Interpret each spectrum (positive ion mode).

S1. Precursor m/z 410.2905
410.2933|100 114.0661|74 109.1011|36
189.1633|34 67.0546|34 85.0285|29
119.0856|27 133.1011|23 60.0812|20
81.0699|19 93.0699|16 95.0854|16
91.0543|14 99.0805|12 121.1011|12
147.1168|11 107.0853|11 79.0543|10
Low-mass fragments fit 133.1011 C10H13+, 119.0856 C9H11+, 114.0661 C4H8N3O+, 109.1011 C8H13+, 85.0285 C4H5O2+, 81.0699 C6H9+, 67.0546 C5H7+, 60.0812 C3H10N+. Often a marker: 85.0285 (the acylcarnitine marker); isomers are possible. No confident formula. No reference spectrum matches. Retention 5.2 min.

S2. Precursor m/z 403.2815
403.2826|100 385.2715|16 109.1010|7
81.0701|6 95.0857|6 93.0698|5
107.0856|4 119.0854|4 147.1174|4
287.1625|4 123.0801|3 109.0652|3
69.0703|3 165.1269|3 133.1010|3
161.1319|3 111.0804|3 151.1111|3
Mass differences fit H2O to 385.2715. Tentatively the lipid MG 20:3 (C23H40O4, [M+Na]+). This ion alone may not settle the call. Retention 6.1 min.

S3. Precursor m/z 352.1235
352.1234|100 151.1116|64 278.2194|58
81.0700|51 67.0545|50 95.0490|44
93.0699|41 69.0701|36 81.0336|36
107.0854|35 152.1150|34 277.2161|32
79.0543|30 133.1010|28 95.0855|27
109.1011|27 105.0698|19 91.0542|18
Best ion formula, uncertain: C13H22NO10+. This spectrum alone may not be enough to confirm it. Retention 6.2 min.

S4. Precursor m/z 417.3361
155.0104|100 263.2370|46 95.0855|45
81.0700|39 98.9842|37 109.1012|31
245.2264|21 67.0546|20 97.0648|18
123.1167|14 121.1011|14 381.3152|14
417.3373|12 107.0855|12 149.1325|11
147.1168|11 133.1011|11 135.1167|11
Mass differences fit 2 H2O to 381.3152. Best ion formula, uncertain: C27H45O3+. Retention 6.3 min.
Chance of each structure for C27H44O3 [M+H]+: Calcitriol, C=C1C(=CC=C2CCCC3(C)C2CCC3C(C)CCCC(C)(C)O)CC(O)CC1O, p=32% | C=C1CCC(O)C(O)C1=CC=C1CCCC2(C)C1CCC2C(C)CCCC(C)(C)O, p=5% | Secalciferol, C=C1CCC(O)CC1=CC=C1CCCC2(C)C1CCC2C(C)CCC(O)C(C)(C)O, p=5% | something else, p=58%

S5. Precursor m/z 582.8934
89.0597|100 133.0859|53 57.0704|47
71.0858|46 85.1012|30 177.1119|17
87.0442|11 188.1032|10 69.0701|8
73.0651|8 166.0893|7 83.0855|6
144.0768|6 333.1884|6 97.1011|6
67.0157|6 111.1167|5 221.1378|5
Low-mass fragments fit 133.0859 C6H13O3+, 89.0597 C4H9O2+, 87.0442 C4H7O2+, 85.1012 C6H13+, 73.0651 C4H9O+, 71.0858 C5H11+, 69.0701 C5H9+, 57.0704 C4H9+. Often a marker: 133.0859 (polyethylene glycol unit), 89.0597 (polyethylene glycol unit); isomers are possible. No confident formula. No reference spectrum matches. Retention 6.8 min.

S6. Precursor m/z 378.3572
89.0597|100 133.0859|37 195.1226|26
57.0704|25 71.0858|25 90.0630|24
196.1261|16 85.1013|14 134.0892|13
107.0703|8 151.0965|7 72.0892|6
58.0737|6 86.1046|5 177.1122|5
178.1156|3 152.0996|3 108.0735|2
Best ion formula, uncertain: C21H48NO4+. Retention 7.5 min.
Chance of each structure for C21H44O4 [M+NH4]+: 2-[2-(2-pentadecoxyethoxy)ethoxy]ethanol, CCCCCCCCCCCCCCCOCCOCCOCCO, p=47% | something else, p=53%

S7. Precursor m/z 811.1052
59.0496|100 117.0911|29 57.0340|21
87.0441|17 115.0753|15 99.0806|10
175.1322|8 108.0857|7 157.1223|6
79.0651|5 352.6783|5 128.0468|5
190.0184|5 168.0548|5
Low-mass fragments fit 157.1223 C9H17O2+, 117.0911 C6H13O2+, 115.0753 C6H11O2+, 99.0806 C6H11O+, 87.0441 C4H7O2+, 59.0496 C3H7O+. No confident formula. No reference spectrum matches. Retention 9.5 min.

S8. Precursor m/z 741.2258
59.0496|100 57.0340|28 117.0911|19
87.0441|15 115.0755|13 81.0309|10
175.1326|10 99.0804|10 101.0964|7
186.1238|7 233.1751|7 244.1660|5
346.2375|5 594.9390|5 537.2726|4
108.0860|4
Low-mass fragments fit 117.0911 C6H13O2+, 115.0755 C6H11O2+, 101.0964 C6H13O+, 99.0804 C6H11O+, 87.0441 C4H7O2+. No confident formula. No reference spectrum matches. Retention 10.5 min.

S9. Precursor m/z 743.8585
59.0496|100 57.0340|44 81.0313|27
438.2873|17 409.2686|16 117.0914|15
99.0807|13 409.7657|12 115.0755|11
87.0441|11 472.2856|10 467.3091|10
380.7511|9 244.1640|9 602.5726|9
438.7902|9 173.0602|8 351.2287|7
Low-mass fragments fit 117.0914 C6H13O2+, 115.0755 C6H11O2+, 99.0807 C6H11O+, 87.0441 C4H7O2+, 59.0496 C3H7O+, 57.0340 C3H5O+. No confident formula. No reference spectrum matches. Retention 10.5 min.

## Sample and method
Source given for the study: environmental samples
Mass spectrometer: Q Exactive
Study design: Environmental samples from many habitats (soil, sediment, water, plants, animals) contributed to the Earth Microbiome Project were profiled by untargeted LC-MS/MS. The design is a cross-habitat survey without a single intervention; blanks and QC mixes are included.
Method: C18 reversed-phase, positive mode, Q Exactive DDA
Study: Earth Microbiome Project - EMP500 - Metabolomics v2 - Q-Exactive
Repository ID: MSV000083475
